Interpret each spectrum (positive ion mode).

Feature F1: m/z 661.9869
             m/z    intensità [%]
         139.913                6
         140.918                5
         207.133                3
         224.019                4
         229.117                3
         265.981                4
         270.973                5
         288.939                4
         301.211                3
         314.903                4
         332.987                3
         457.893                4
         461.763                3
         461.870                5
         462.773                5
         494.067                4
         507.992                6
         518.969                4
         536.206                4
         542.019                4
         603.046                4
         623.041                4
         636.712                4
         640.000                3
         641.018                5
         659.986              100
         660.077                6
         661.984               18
Likely inorganic or metal-containing ion. It comes off at 15 s.

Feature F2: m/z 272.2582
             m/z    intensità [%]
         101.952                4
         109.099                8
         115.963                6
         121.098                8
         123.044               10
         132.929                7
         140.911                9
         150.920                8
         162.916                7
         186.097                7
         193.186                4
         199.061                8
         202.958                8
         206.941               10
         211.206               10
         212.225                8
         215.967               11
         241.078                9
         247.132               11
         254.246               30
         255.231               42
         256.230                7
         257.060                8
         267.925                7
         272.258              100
Ion formula C16H34NO2+; adduct and structure open. It comes off at 565 s.

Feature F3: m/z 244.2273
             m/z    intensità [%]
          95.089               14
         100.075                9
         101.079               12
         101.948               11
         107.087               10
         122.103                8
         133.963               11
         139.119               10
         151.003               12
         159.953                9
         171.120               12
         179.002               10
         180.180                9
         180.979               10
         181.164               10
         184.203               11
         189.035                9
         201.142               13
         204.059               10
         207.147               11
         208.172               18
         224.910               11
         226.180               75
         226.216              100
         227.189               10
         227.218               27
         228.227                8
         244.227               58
Ion formula probably C14H30NO2+. Some main peaks are unassigned, so the spectrum may be mixed. It comes off at 366 s.

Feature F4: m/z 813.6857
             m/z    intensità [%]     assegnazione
         125.001                5
         140.145                6
         172.113               14
         184.073              100     C5H15NO4P+
         185.074               10
         285.033                5
         286.303                8
         342.824                5
         369.356                5
         383.347                5
         419.324                5    C25H43N2O3+
         429.046                5
         439.133               46
         440.137               15
         441.132               16
         442.137                7
         450.328                5
         452.327                5
         454.506                5
         457.208                7
         477.340                5
         499.835                4
         625.753                6
         632.612                5 C45H78N+ (C2H16NO6P lost)
         646.194                5
         773.060                5
         811.591                5
         813.684               18      precursor
C47H94N2O6P+; most likely C47H93N2O6P as [M+H]+. No structure assigned. Class: Sphingolipids. It comes off at 730 s.

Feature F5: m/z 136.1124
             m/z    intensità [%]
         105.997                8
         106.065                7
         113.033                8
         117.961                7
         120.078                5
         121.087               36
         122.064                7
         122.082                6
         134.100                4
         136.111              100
Ion formula C9H14N+; adduct and structure open. It comes off at 680 s.

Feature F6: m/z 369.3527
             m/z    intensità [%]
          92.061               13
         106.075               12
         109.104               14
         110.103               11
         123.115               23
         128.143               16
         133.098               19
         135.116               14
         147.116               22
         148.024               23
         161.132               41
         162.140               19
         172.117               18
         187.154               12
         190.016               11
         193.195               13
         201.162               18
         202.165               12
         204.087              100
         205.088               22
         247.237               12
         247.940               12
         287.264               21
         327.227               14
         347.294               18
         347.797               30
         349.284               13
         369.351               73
Ion formula probably C27H45+. This scan alone may not settle the call. Some main peaks are unassigned, so the spectrum may be mixed. It comes off at 721 s.

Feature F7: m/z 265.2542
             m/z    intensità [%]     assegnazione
          93.071                4
          95.087                4
          97.066                5
         107.085                8 C8H11+ (C10H22O lost)
         109.100                8 C8H13+ (C10H20O lost)
         111.082                4
         111.115                8
         113.093                3
         121.102                8 C9H13+ (C9H20O lost)
         122.106                3
         123.118                9
         125.135                3
         135.116               20 C10H15+ (C8H18O lost)
         137.130                6
         139.114                8
         149.079                4
         149.132               14 C11H17+ (C7H16O lost)
         151.146                8
         153.126                7 C10H17O+ (C8H16 lost)
         163.148               13
         164.151                3
         165.159                4
         169.161                8
         177.162                6 C13H21+ (C5H12O lost)
         191.176                4
         247.241               52 C18H31+ (H2O lost)
         248.244               12
         265.253              100      precursor
Ion formula C18H33O+; adduct and structure open. Class: Fatty Acyls. It comes off at 715 s.

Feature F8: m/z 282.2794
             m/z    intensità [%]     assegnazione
         101.949                9
         102.091               10 C5H12NO+ (C13H24 lost)
         121.061                9
         123.011                4
         135.956                7
         139.114               10
         150.036                8
         154.060                6
         169.096                7
         171.118               10
         200.200               79 C12H26NO+ (C6H10 lost)
         201.195                8
         202.870                7
         215.923                8
         233.105                7
         237.164               10
         238.960                6
         253.157                9
         253.946               11
         280.181                5
         282.278              100      precursor
Ion formula C18H36NO+; adduct and structure open. This scan alone may not settle the call. It comes off at 677 s.

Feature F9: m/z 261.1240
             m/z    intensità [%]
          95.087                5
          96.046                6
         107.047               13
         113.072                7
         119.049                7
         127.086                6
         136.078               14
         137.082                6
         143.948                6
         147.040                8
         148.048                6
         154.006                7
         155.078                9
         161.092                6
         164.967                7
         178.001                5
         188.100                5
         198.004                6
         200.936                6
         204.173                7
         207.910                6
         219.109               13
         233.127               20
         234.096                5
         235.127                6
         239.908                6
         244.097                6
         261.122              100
[M+H]+ of C14H16N2O3; a weak lead is cyclo(tyrosyl-prolyl), O=C1NC(Cc2ccc(O)cc2)C(=O)N2CCCC12 or something close to it. It comes off at 105 s.

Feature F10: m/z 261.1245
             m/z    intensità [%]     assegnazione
          91.057                3
          98.062                5
         100.064                3
         107.049               22 C7H7O+ (C7H10N2O2 lost)
         108.052                4
         113.071                9 C5H9N2O+ (C9H8O2 lost)
         119.047                7
         134.060                3 C8H8NO+ (C6H9NO2 lost)
         136.075               42 C8H10NO+ (C6H7NO2 lost)
         137.081                5
         147.046                3
         153.071                3
         154.072               13    C7H10N2O2+•
         155.080                9 C7H11N2O2+ (C7H6O lost)
         174.982                3
         186.020                3
         188.107                5 C12H14NO+ (C2H3NO2 lost)
         195.030                3
         215.110                6
         216.102                3
         219.109               14
         223.040                4
         233.129               10
         234.008                4
         237.056                5
         239.880                4
         259.119                3
         261.123              100
[M+H]+ of C14H16N2O3; a weak lead is cyclo(tyrosyl-prolyl), O=C1NC(Cc2ccc(O)cc2)C(=O)N2CCCC12 or something close to it. Class: Carboxylic acids and derivatives. It comes off at 112 s.
Candidates for C14H16N2O3 [M+H]+, with the chance of each: cyclo(tyrosyl-prolyl), O=C1NC(Cc2ccc(O)cc2)C(=O)N2CCCC12 0.56; something else 0.44

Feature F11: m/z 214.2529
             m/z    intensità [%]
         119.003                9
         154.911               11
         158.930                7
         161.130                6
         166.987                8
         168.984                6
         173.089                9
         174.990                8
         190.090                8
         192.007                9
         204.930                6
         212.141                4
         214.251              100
Ion formula probably C14H32N+. It comes off at 492 s.

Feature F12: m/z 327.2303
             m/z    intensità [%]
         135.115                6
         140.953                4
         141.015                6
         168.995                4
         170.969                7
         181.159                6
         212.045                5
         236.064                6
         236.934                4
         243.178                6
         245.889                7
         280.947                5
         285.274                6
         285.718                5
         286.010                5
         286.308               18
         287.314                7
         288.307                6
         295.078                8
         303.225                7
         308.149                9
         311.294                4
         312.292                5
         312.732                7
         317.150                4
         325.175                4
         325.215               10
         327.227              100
Ion formula probably C20H32NaO2+. Another ion of the same compound would help confirm this. It comes off at 635 s.

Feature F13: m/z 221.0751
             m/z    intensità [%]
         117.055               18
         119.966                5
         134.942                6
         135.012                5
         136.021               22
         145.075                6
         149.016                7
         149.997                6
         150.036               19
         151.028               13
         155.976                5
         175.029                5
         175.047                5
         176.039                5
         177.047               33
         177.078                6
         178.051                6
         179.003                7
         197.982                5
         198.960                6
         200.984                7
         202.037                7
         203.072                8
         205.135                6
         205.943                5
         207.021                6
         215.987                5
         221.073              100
Tentatively 2-(4-Morpholinyl)benzothiazole, c1ccc2sc(N3CCOCC3)nc2c1 (C11H12N2OS, [M+H]+). It comes off at 311 s.

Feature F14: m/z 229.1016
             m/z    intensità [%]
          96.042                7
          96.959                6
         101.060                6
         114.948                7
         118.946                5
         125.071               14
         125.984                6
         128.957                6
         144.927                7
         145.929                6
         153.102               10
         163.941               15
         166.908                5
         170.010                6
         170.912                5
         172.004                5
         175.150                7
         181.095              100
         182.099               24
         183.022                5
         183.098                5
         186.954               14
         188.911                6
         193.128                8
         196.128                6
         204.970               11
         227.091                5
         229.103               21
Ion formula C10H17N2O2S+; adduct and structure open. This scan alone may not settle the call. It comes off at 156 s.

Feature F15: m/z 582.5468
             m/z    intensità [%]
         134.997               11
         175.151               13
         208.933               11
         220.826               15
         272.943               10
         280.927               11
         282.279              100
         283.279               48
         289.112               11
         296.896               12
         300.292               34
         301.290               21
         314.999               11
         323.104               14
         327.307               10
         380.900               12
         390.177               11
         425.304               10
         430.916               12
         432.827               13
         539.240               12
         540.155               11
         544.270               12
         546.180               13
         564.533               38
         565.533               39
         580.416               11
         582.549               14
Probably Cer 36:1;O3, C36H71NO4, as [M+H]+. Some main peaks are unassigned, so the spectrum may be mixed. It comes off at 739 s.

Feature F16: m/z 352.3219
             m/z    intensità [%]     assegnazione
          95.085                8         C7H11+
         121.103                7
         139.887                7
         147.118                6
         153.126                8
         177.163                7 C13H21+ (C9H21NO2 lost)
         197.185                8
         209.157                7
         221.189                7 C15H25O+ (C7H17NO lost)
         235.057                7
         236.206                8
         239.206                8
         251.163                7
         265.277                7
         267.164                6
         279.226                7
         285.173               10
         306.171                8
         310.217               10
         310.729                9
         314.243                9
         317.276               10
         331.313                7
         335.293              100 C22H39O2+ (NH3 lost)
         336.299               38
         339.241                7
         341.330                7
         352.320               20      precursor
Ion formula probably C22H42NO2+. It comes off at 674 s.

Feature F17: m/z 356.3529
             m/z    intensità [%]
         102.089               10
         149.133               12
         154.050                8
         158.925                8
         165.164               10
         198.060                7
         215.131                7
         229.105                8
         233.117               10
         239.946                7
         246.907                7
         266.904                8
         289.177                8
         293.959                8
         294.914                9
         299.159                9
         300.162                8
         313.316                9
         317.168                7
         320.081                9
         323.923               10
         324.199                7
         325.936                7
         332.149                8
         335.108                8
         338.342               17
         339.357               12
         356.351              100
Ion formula probably C22H46NO2+. It comes off at 562 s.

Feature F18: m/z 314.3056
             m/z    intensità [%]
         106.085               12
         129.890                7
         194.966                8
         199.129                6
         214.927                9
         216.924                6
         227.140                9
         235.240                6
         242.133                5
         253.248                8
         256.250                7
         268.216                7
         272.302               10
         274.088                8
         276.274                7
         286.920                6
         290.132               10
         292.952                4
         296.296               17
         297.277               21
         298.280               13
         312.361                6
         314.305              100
Ion formula probably C19H40NO2+. It comes off at 681 s.

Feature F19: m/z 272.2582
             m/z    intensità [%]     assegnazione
          86.063                3
         100.076                7
         118.938                3
         145.082                3
         152.985                4
         160.028                4
         174.992                4
         175.915                2
         188.919                5
         189.021                3
         198.929                4
         215.186                4
         225.098                3
         225.140                4
         226.936                5
         241.013                3
         242.192                4
         246.972                3
         251.099                3
         254.247              100 C16H32NO+ (H2O lost)
         255.250               27
         256.256                3
         256.996                4
         257.152                3
         270.132                3
         270.207                3
         270.309                3
         272.257               70      precursor
Ion formula probably C16H34NO2+. This scan alone may not settle the call. It comes off at 435 s.

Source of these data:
Organism or sample type: Actinomyces naeslundii
Mass spectrometer: maXis
Material: bacterial culture extract
Time: 72 h
Medium: SHI medium
Data set: Actinomyces naeslundi oral isolate
Tags: oral bacteria lcms
